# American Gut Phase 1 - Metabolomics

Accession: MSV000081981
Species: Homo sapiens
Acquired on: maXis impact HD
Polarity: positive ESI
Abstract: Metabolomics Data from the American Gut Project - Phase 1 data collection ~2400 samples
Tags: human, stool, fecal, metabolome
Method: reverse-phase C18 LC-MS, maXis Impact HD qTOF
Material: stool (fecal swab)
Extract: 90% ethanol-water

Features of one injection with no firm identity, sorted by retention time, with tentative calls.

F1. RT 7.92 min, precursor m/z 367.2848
Tall (20-100%): 179.143 [C12H19O+] 321.282 331.262 [C22H35O2+] 349.272 [C22H37O3+] 367.287 [precursor]
Medium (5-20%): 86.096 93.070 [C7H9+] 133.101 [C10H13+] 251.198 303.264
Call: Ion C22H39O4+, likely [M+H]+ of C22H38O4; structure open. Estimated probability 0.71.

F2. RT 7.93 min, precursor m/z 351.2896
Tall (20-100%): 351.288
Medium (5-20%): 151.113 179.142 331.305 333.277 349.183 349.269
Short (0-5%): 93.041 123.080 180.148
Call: Ion C22H39O3+, likely [M+H]+ of C22H38O3; structure open.

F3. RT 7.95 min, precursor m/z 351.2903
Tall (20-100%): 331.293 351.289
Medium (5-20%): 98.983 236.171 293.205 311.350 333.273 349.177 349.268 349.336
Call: Formula: undetermined. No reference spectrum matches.

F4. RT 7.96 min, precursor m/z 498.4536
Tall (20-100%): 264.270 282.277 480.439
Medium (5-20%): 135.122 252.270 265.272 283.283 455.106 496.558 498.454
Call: Ion formula probably C30H60NO4+. A better scan would help confirm this.

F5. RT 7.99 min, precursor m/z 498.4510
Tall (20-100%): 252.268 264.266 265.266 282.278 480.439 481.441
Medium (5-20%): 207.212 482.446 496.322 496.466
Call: Composition C30H60NO4+; not identified further.

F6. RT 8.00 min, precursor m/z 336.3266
Tall (20-100%): 319.298 [C22H39O+] 320.302 336.326 [precursor]
Medium (5-20%): 81.069 83.084 95.085 [C7H11+] 97.102 109.100 235.245 301.292
Call: A weak lead: FA 22:2 amide, C22H41NO, [M+H]+. Estimated probability 0.66.

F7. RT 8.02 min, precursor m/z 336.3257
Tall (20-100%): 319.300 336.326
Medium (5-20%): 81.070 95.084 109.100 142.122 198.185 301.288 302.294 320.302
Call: Ion C22H42NO+, likely [M+H]+ of C22H41NO; structure open.

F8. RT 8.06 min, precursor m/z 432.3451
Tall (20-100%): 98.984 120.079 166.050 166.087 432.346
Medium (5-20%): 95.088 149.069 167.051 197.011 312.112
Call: Ion formula probably C27H46NO3+. A better scan would help confirm this.
